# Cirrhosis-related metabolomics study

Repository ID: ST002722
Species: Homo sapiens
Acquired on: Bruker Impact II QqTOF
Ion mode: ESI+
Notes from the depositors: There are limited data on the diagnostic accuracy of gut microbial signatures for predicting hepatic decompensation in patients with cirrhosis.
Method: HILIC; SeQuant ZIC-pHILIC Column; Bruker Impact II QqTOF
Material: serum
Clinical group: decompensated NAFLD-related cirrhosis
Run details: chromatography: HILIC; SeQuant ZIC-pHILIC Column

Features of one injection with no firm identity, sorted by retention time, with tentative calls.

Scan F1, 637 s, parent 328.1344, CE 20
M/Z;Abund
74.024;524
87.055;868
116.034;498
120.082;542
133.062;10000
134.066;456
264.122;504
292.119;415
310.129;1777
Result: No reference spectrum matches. Tentative formulas, best first: C13H23NNaO7+ (86% of fragment height). Low-mass fragments fit 120.082 C8H10N+, 87.055 C3H7N2O+, 74.024 C2H4NO2+.

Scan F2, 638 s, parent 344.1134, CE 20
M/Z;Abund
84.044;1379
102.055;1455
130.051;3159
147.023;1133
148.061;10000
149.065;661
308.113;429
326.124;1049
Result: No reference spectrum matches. Tentative formulas, best first: C18H18NO6+ (85% of fragment height). The first would be C18H17NO6 as [M+H]+. If C18H18NO6+: main product ions: 148.061 C5H10NO4+, 130.051 C5H8NO3+, 102.055 C4H8NO2+, 84.044 C4H6NO+. The spectrum may be mixed.

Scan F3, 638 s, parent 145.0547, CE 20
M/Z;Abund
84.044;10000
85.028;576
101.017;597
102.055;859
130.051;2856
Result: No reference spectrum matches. No confident formula.

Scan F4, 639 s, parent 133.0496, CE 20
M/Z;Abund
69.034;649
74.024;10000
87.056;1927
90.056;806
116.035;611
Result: Best ion formula, uncertain: C5H9O4+. Some main peaks are unassigned, so the spectrum may be mixed.

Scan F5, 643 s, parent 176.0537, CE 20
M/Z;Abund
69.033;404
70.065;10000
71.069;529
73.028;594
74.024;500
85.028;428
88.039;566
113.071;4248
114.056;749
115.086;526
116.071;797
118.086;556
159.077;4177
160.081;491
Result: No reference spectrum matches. No confident formula. Low-mass fragments fit 116.071 C5H10NO2+, 88.039 C3H6NO2+, 74.024 C2H4NO2+, 73.028 C3H5O2+, 70.065 C4H8N+. Commonly read as 70.065 (proline immonium), though other structures fit. The spectrum may be mixed.

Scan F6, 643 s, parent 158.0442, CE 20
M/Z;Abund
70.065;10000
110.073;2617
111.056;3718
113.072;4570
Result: Ion formula C6H8NO4+; adduct and structure open. A better scan would help confirm this. Some main peaks are unassigned, so the spectrum may be mixed.

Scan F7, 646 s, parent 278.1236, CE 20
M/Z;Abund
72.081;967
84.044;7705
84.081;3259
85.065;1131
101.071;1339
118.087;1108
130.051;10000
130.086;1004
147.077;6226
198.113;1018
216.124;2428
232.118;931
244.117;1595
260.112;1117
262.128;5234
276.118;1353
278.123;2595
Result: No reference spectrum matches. No confident formula. Losses from the precursor: H2O to 260.112. Low-mass fragments fit 130.051 C5H8NO3+, 118.087 C5H12NO2+, 101.071 C4H9N2O+, 84.081 C5H10N+, 72.081 C4H10N+. Commonly read as 84.081 (lysine or pipecolate immonium), though other structures fit.

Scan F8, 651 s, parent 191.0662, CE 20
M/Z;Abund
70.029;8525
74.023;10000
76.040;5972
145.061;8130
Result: [M+H]+ of C6H10N2O5; best candidate, uncertain: H-ASP(GLY-OH)-OH, NC(CC(=O)NCC(=O)O)C(=O)O. Class: Carboxylic acids and derivatives.
Peak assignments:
145.061 C5H9N2O3+
76.040 C2H6NO2+
74.023 C2H4NO2+
70.029 C3H4NO+
Chance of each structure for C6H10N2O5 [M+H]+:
0.58 H-ASP(GLY-OH)-OH, NC(CC(=O)NCC(=O)O)C(=O)O
0.08 NC(CC(=O)O)C(=O)NCC(=O)O
0.34 something else

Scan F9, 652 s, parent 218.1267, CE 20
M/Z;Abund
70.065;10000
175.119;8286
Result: Ion formula C7H16N5O3+; adduct and structure open. Class: Carboxylic acids and derivatives.
Peak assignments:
175.119 C6H15N4O2+
70.065 C4H8N+

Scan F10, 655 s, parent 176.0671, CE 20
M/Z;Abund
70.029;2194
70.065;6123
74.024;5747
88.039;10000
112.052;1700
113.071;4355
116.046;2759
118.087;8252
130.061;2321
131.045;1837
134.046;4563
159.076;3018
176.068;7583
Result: Best ion formula, uncertain: C5H10N3O4+. This spectrum alone may not be enough to confirm it.
Peak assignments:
176.068 C5H10N3O4+ (precursor)
134.046 C4H8NO4+
131.045 C4H7N2O3+
130.061 C4H8N3O2+
116.046 C3H6N3O2+
112.052 C4H6N3O+
88.039 C3H6NO2+
74.024 C2H4NO2+
70.065 C4H8N+
70.029 C3H4NO+
Chance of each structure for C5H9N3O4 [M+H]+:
0.32 Guanidinosuccinate, N=C(N)NC(CC(=O)O)C(=O)O
0.68 something else

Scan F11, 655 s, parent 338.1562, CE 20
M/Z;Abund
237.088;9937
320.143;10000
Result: Ion formula C12H24N3O8+; adduct and structure open. A better scan would help confirm this.

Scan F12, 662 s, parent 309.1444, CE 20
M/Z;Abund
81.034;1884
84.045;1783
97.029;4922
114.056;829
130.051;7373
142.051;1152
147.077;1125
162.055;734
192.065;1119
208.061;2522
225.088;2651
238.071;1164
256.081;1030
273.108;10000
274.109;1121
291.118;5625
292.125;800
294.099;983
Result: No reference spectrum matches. No confident formula. Low-mass fragments fit 142.051 C6H8NO3+, 114.056 C5H8NO2+, 84.045 C4H6NO+. Commonly read as 84.045 (glutamate or glutamine fragment), though other structures fit.

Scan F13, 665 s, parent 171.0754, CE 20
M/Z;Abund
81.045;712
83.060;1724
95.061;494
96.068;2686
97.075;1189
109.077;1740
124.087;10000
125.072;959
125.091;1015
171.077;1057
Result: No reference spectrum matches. No confident formula. Losses from the precursor: C2H2O3 to 97.075. Low-mass fragments fit 109.077 C6H9N2+.

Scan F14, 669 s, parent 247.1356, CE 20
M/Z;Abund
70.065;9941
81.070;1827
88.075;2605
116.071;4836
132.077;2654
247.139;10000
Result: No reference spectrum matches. No confident formula. Low-mass fragments fit 88.075 C4H10NO+.

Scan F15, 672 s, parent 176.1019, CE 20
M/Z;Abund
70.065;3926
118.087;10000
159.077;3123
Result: Best ion formula, uncertain: C6H14N3O3+.
Peak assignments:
159.077 C6H11N2O3+
118.087 C5H12NO2+
70.065 C4H8N+
Chance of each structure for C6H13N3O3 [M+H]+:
0.27 Citrulline, NC(=O)NCCCC(N)C(=O)O
0.73 something else

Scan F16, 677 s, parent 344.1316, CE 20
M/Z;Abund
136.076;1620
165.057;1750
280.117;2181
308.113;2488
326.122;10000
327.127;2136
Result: Likely N-Fructosyl tyrosine, O=C(O)C(Cc1ccc(O)cc1)NCC1(O)OC(CO)C(O)C1O or a close isomer (C15H21NO8, [M+H]+). Class: Carboxylic acids and derivatives.
Peak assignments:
326.122 C15H20NO7+
308.113 C15H18NO6+
165.057 C9H9O3+
136.076 C8H10NO+
Chance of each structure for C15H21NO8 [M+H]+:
0.15 N-(1-deoxy-fructopyranos-1-yl)-tyrosine betaine, O=C(O)C(Cc1ccc(O)cc1)NCC1(O)OCC(O)C(O)C1O
0.11 N-Fructosyl tyrosine, O=C(O)C(Cc1ccc(O)cc1)NCC1(O)OC(CO)C(O)C1O
0.03 O=C(O)C(Cc1ccc(O)cc1)NCC(=O)C(O)C(O)C(O)CO
0.71 something else

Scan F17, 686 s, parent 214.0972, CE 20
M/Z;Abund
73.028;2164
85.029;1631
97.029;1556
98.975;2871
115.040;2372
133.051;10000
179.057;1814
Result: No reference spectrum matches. No confident formula.

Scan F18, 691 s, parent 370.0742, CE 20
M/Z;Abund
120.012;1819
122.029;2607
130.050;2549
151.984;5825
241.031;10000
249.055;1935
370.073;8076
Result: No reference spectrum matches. Tentative formulas, best first: C11H20N3O7S2+ (100% of fragment height). Losses from the precursor: C5H7NO3 to 241.031. Low-mass fragments fit 130.050 C5H8NO3+.

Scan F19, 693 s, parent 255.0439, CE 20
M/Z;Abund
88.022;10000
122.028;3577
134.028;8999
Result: Ion C10H11N2O4S+, likely [M+H]+ of C10H10N2O4S; structure open. Class: Carboxylic acids and derivatives.
Peak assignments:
134.028 C4H8NO2S+
88.022 C3H6NS+

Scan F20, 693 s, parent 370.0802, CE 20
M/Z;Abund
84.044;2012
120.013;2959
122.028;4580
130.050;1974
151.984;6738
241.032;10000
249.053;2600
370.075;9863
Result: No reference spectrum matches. Tentative formulas, best first: C10H23NNaO8P2+ (100% of fragment height).

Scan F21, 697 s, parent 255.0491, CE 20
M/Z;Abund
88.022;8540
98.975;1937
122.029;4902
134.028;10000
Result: Tentatively Djenkolic Acid, NC(CSCSCC(N)C(=O)O)C(=O)O or a related isomer (C7H14N2O4S2, [M+H]+). Class: Carboxylic acids and derivatives.
Peak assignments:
134.028 C4H8NO2S+
122.029 C3H8NO2S+
98.975 H3O4S+
88.022 C3H6NS+
Chance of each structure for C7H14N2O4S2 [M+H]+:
0.45 Djenkolic Acid, NC(CSCSCC(N)C(=O)O)C(=O)O
0.24 NC(CCSSCC(N)C(=O)O)C(=O)O
0.08 O=C(O)C(CS)NCNC(CS)C(=O)O
0.04 CC(SSCC(N)C(=O)O)C(N)C(=O)O
0.03 O=C(O)CSCNCNCSCC(=O)O
0.16 something else

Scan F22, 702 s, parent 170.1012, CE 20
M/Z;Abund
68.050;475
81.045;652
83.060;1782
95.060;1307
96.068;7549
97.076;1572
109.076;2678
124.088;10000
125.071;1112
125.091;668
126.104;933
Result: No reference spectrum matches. No confident formula.

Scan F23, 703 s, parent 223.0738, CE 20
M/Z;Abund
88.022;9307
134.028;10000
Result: [M+H]+ of C7H14N2O4S, probably Cystathionine, NC(CCSCC(N)C(=O)O)C(=O)O. Class: Carboxylic acids and derivatives.
Peak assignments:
134.028 C4H8NO2S+
88.022 C3H6NS+
Chance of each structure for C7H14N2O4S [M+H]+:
0.90 Cystathionine, NC(CCSCC(N)C(=O)O)C(=O)O
0.10 something else

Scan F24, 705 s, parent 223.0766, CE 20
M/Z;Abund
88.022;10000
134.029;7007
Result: [M+H]+ of C7H14N2O4S, probably Cystathionine, NC(CCSCC(N)C(=O)O)C(=O)O.
Peak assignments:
134.029 C4H8NO2S+
88.022 C3H6NS+
Chance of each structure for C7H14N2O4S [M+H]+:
0.90 Cystathionine, NC(CCSCC(N)C(=O)O)C(=O)O
0.10 something else

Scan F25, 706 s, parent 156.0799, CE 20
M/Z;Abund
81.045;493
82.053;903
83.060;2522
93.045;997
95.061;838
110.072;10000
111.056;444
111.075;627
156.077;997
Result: Tentatively histidine, NC(Cc1c[nH]cn1)C(=O)O or a related isomer (C6H9N3O2, [M+H]+).
Peak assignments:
156.077 C6H10N3O2+ (precursor)
111.056 C5H7N2O+
110.072 C5H8N3+
95.061 C5H7N2+
93.045 C5H5N2+
83.060 C4H7N2+
81.045 C4H5N2+
Chance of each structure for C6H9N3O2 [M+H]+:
0.30 histidine, NC(Cc1c[nH]cn1)C(=O)O
0.04 3-Imidazolyl-alanine, NC(Cc1ncc[nH]1)C(=O)O
0.66 something else
